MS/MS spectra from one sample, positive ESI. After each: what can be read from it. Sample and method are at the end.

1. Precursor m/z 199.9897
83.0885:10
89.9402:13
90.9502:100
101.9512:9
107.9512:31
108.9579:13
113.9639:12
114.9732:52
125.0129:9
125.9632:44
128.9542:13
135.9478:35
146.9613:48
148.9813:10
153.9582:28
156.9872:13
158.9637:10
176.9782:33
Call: Reads as inorganic or metal-containing ion. RT = 10.1 min

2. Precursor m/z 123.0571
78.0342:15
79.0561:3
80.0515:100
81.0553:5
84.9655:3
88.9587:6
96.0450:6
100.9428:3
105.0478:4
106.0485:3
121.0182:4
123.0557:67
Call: Precursor loses HNCO to 80.0515. Fragments with one fitting formula: 78.0342 C5H4N+. RT = 10.1 min

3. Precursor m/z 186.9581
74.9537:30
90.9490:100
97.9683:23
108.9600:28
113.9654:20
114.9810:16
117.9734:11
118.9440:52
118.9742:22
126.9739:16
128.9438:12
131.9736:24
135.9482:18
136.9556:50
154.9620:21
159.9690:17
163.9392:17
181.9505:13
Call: Reads as inorganic or metal-containing ion. RT = 10.1 min

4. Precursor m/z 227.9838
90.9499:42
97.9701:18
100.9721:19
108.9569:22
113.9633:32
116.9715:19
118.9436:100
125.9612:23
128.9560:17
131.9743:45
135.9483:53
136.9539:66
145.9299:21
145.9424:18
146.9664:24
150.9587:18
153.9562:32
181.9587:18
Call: Reads as inorganic or metal-containing ion. RT = 10.1 min

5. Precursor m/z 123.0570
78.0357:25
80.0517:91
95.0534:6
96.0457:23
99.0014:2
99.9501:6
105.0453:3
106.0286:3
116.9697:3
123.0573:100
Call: Precursor loses HCN to 96.0457, HNCO to 80.0517, CH3NO to 78.0357. Fragments with one fitting formula: 96.0457 C5H6NO+. RT = 10.1 min

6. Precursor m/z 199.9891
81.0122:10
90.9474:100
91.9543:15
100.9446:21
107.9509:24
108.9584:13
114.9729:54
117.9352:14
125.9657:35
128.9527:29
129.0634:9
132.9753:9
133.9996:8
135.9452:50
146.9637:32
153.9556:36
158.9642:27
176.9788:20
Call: Reads as inorganic or metal-containing ion. RT = 10.1 min

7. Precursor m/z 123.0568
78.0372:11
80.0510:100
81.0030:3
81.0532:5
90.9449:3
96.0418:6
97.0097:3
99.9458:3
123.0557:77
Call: Precursor loses HNCO to 80.0510. Fragments with one fitting formula: 80.0510 C5H6N+. RT = 10.1 min

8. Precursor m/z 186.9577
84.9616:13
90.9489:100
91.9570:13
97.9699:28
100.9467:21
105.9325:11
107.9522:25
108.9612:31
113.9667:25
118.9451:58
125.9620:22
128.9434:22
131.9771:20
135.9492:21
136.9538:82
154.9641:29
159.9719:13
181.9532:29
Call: Reads as inorganic or metal-containing ion. RT = 10.0 min

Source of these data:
Organism: Mus musculus
Mass spectrometer: maXis
Material: heart tissue
Health: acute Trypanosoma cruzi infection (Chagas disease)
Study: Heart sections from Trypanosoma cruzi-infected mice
